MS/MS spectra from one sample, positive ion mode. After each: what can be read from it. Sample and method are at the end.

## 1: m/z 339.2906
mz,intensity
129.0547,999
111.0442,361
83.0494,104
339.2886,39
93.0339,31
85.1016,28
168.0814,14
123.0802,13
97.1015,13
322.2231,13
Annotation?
Ion formula probably C21H39O3+. tR 7.0 min.
Annotated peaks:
  339.2886 C21H39O3+ (precursor)
  129.0547 C6H9O3+
  111.0442 C6H7O2+
  83.0494 C5H7O+

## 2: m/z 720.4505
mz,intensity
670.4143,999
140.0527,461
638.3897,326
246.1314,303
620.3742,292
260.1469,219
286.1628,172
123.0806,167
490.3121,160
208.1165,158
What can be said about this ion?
Candidate ion formulas, none certain: C40H66NO8S+ 0.60. The first would be C40H65NO8S as [M+H]+. If C40H66NO8S+: fragments: 670.4143 C39H60NO6S+, 638.3897 C38H56NO5S+, 286.1628 C18H24NS+, 260.1469 C16H22NS+, 246.1314 C15H20NS+, 208.1165 C12H18NS+, 140.0527 C7H10NS+, 123.0806 C8H11O+. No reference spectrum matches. tR 7.6 min.

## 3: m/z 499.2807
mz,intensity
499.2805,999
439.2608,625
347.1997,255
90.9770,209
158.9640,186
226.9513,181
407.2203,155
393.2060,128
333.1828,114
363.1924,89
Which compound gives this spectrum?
Neutral losses: C2H4O2 to 439.2608. No confident formula. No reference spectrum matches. tR 6.7 min.

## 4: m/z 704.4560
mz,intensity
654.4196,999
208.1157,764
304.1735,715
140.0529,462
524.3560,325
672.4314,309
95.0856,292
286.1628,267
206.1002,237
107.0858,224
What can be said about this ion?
Neutral losses: CH4O to 672.4314. Small ions: 107.0858 C8H11+, 95.0856 C7H11+. Candidate ion formulas, none certain: C40H66NO7S+ 0.22. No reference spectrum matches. tR 7.6 min.

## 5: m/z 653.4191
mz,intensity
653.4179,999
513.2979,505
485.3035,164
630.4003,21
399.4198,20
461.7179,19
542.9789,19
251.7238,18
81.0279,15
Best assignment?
Candidate ion formulas, none certain: C36H62O8P+ 0.30. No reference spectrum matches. tR 7.5 min.

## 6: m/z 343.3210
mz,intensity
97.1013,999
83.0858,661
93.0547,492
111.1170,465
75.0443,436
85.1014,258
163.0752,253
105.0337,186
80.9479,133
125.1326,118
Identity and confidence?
Probably MG O-18:1, C21H42O3, as [M+H]+. tR 7.5 min.
Annotated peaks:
  125.1326 C9H17+
  111.1170 C8H15+
  97.1013 C7H13+
  93.0547 C3H9O3+
  85.1014 C6H13+
  83.0858 C6H11+
  75.0443 C3H7O2+

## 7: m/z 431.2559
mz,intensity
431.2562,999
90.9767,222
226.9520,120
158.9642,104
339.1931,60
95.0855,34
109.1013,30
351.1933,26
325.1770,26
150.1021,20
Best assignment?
Ion formula probably C27H36NaO3+. This ion alone may not settle the call. tR 6.0 min.

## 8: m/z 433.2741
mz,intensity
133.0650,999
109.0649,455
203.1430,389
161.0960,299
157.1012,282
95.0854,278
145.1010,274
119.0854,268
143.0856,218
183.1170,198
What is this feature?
Likely formula C29H36O3 ([M+H]+, ion C29H37O3+). tR 6.0 min.
Annotated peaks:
  203.1430 C14H19O+
  183.1170 C14H15+
  161.0960 C11H13O+
  157.1012 C12H13+
  145.1010 C11H13+
  143.0856 C11H11+
  133.0650 C9H9O+
  119.0854 C9H11+
  109.0649 C7H9O+
  95.0854 C7H11+

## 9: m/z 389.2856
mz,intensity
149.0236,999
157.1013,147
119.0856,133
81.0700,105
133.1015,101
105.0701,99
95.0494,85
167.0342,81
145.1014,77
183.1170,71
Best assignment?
Small ions: 157.1013 C12H13+, 145.1014 C11H13+, 133.1015 C10H13+, 119.0856 C9H11+, 105.0701 C8H9+, 95.0494 C6H7O+, 81.0700 C6H9+. No confident formula. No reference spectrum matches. tR 6.3 min.

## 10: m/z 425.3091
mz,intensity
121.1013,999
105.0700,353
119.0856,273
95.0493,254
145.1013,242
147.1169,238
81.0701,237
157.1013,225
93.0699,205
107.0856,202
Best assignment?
Candidate ion formulas, none certain: C25H45O3S+ 0.63. If C25H45O3S+: main product ions: 157.1013 C12H13+, 147.1169 C11H15+, 145.1013 C11H13+, 121.1013 C9H13+, 119.0856 C9H11+, 107.0856 C8H11+, 105.0700 C8H9+, 95.0493 C6H7O+, 93.0699 C7H9+, 81.0701 C6H9+. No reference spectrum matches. tR 5.9 min.

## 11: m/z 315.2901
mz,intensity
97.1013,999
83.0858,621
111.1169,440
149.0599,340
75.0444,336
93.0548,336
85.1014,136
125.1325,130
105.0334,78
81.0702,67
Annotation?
Probably MG O-16:1, C19H38O3, as [M+H]+. tR 6.4 min.
Annotated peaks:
  125.1325 C9H17+
  111.1169 C8H15+
  97.1013 C7H13+
  93.0548 C3H9O3+
  85.1014 C6H13+
  83.0858 C6H11+
  81.0702 C6H9+
  75.0444 C3H7O2+

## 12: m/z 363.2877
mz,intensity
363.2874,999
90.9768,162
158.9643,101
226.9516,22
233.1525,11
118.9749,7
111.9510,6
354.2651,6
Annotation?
Composition C21H40NaO3+; not identified further. This ion alone may not settle the call. tR 6.0 min.

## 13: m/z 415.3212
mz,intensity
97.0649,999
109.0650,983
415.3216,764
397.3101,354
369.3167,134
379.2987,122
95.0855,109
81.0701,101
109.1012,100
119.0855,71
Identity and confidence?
[M+H]+ of C27H42O3; a weak lead is Delta4-dafachronate, CC(CCCC(C)C1CCC2C3CCC4=CC(=O)CCC4(C)C3CCC12C)C(=O)O or something close to it. Class: Steroids and steroid derivatives. tR 6.5 min.
Ranked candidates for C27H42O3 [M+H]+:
  Delta4-dafachronate, CC(CCCC(C)C1CCC2C3CCC4=CC(=O)CCC4(C)C3CCC12C)C(=O)O (35%)
  CC(C)CCCC(C(=O)O)C1CCC2C3CCC4=CC(=O)CCC4(C)C3CCC12C (in silico) (5%)
  something else (60%)
Annotated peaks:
  415.3216 C27H43O3+ (precursor)
  397.3101 C27H41O2+ (loss of H2O)
  379.2987 C27H39O+ (loss of 2 H2O)
  369.3167 C26H41O+ (loss of CH2O2)
  119.0855 C9H11+
  109.1012 C8H13+
  109.0650 C7H9O+
  97.0649 C6H9O+
  95.0855 C7H11+
  81.0701 C6H9+

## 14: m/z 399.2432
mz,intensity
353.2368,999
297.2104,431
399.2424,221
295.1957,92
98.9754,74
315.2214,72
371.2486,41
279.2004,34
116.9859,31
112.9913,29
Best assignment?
Neutral losses: CH2O2 to 353.2368. Candidate ion formulas, none certain: C19H35N4O3S+ 0.25. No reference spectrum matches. tR 6.4 min.

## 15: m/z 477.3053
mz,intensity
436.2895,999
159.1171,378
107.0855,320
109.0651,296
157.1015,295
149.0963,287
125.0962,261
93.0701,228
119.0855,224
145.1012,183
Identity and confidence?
Small ions: 159.1171 C12H15+, 157.1015 C12H13+, 149.0963 C10H13O+, 145.1012 C11H13+, 125.0962 C8H13O+, 119.0855 C9H11+, 109.0651 C7H9O+, 107.0855 C8H11+, 93.0701 C7H9+. No confident formula. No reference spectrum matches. tR 6.7 min.

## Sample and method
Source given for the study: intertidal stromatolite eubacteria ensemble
MS platform: Q Exactive
Preparation in this study: Stromatolite extracts and Combiflash C18 fractions analysed by LC-MS/MS on a Q Exactive.
Setting: intertidal pool
Project: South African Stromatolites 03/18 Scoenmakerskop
